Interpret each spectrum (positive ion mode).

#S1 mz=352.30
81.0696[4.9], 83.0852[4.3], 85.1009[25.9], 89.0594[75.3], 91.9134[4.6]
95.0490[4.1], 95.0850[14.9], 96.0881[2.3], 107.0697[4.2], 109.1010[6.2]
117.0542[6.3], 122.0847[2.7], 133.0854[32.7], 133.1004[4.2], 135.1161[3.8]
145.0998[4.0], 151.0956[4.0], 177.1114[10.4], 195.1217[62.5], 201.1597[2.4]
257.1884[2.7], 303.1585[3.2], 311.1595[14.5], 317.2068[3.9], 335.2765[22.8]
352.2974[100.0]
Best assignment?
Low-mass fragments fit 135.1161 C10H15+, 133.1004 C10H13+, 133.0854 C6H13O3+, 117.0542 C5H9O3+, 109.1010 C8H13+, 107.0697 C4H11O3+, 95.0850 C7H11+, 95.0490 C6H7O+, 89.0594 C4H9O2+, 85.1009 C6H13+, 83.0852 C6H11+, 81.0696 C6H9+. Often a marker: 133.0854 (polyethylene glycol unit), 89.0594 (polyethylene glycol unit); isomers are possible. Eluted at 10.3 min.

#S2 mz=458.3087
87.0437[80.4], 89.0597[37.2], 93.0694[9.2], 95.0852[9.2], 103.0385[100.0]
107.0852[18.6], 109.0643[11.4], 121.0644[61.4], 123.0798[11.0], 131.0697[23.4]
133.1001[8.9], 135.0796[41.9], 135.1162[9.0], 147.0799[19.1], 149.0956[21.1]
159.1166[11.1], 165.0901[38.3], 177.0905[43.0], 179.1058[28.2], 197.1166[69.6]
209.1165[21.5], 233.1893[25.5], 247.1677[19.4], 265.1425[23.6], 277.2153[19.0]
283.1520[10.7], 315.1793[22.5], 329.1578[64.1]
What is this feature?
Low-mass fragments fit 159.1166 C12H15+, 149.0956 C10H13O+, 135.1162 C10H15+, 135.0796 C9H11O+, 133.1001 C10H13+, 131.0697 C6H11O3+, 123.0798 C8H11O+, 121.0644 C8H9O+, 109.0643 C7H9O+, 107.0852 C8H11+, 103.0385 C4H7O3+, 95.0852 C7H11+, 93.0694 C7H9+, 89.0597 C4H9O2+, 87.0437 C4H7O2+. Often a marker: 89.0597 (polyethylene glycol unit); isomers are possible. Eluted at 10.4 min.

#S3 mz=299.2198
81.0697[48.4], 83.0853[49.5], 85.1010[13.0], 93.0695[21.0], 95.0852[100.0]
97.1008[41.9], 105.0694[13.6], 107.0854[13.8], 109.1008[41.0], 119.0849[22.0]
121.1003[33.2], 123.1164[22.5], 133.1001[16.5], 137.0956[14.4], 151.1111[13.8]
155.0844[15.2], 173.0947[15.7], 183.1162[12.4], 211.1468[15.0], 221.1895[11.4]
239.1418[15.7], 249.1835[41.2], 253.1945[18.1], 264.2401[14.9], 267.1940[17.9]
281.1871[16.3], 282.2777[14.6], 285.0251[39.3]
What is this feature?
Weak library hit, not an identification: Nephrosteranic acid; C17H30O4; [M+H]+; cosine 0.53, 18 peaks. Low-mass fragments fit 151.1111 C10H15O+, 137.0956 C9H13O+, 123.1164 C9H15+, 121.1003 C9H13+, 109.1008 C8H13+, 107.0854 C8H11+, 97.1008 C7H13+, 95.0852 C7H11+, 93.0695 C7H9+, 85.1010 C6H13+, 83.0853 C6H11+, 81.0697 C6H9+. Eluted at 10.5 min.

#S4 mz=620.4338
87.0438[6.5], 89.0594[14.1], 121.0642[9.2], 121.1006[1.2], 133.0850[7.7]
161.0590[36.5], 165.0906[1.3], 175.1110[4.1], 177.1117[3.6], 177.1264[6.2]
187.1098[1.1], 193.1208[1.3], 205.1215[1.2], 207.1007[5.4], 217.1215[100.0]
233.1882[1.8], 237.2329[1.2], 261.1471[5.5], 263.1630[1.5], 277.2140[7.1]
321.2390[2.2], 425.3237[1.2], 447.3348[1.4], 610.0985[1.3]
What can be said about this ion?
Low-mass fragments fit 133.0850 C6H13O3+, 121.0642 C8H9O+, 89.0594 C4H9O2+, 87.0438 C4H7O2+. Eluted at 10.4 min.

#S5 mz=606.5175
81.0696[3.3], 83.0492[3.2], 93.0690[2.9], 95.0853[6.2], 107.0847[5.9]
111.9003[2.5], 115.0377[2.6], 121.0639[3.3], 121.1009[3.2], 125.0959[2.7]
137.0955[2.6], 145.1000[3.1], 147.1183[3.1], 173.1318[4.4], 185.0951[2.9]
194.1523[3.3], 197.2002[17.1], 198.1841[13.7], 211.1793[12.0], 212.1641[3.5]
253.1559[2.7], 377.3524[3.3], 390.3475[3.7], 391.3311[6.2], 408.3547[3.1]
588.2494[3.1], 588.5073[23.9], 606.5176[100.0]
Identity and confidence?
Low-mass fragments fit 173.1318 C13H17+, 145.1000 C11H13+, 137.0955 C9H13O+, 125.0959 C8H13O+, 121.1009 C9H13+, 121.0639 C8H9O+, 107.0847 C8H11+, 95.0853 C7H11+, 93.0690 C7H9+, 83.0492 C5H7O+, 81.0696 C6H9+. Eluted at 10.2 min.

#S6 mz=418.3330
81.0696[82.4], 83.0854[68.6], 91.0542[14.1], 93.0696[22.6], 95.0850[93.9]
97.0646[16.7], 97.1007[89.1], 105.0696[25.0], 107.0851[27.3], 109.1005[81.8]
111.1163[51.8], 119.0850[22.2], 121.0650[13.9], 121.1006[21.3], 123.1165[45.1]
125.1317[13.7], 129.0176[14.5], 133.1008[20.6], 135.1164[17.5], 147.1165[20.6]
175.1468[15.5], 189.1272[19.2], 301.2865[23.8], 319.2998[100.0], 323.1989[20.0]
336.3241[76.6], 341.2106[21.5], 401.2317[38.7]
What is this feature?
Low-mass fragments fit 147.1165 C11H15+, 135.1164 C10H15+, 133.1008 C10H13+, 129.0176 C5H5O4+, 125.1317 C9H17+, 123.1165 C9H15+, 121.1006 C9H13+, 119.0850 C9H11+, 111.1163 C8H15+, 109.1005 C8H13+, 107.0851 C8H11+, 105.0696 C8H9+, 97.1007 C7H13+, 97.0646 C6H9O+, 95.0850 C7H11+, 93.0696 C7H9+, 91.0542 C7H7+, 83.0854 C6H11+, 81.0696 C6H9+. Eluted at 10.2 min.

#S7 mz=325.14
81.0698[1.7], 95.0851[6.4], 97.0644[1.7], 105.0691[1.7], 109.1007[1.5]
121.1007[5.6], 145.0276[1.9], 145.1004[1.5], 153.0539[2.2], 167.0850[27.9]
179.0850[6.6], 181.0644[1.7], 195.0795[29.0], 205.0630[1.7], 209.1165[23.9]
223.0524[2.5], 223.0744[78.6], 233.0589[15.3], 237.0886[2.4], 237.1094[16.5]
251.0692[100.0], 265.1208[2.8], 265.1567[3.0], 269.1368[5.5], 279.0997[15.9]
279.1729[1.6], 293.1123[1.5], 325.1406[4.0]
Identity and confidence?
Low-mass fragments fit 121.1007 C9H13+, 95.0851 C7H11+. Eluted at 10.2 min.

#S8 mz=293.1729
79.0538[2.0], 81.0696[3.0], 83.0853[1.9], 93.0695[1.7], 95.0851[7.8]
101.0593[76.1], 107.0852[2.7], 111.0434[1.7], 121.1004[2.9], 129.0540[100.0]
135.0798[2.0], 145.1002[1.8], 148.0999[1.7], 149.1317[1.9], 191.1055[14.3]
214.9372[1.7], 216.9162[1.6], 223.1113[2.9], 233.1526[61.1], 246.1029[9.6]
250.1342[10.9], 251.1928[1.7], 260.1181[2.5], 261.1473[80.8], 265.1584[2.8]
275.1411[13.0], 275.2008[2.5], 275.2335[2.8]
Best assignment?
Low-mass fragments fit 129.0540 C6H9O3+, 101.0593 C5H9O2+, 95.0851 C7H11+. Eluted at 10.6 min.

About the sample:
Source given for the study: environmental samples
MS platform: Q Exactive
Preparation in this study: Soil water solid phase extraction (PPL), eluted with methanol; reverse phase C18 LC-MS/MS, Q Exactive, positive electrospray.
Setting: Amazon rain-forest soil
Material: soil dissolved organic matter
Extract: solid phase extraction (PPL), methanol
Method: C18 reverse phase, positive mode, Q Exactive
Project: Soil DOM
Accession: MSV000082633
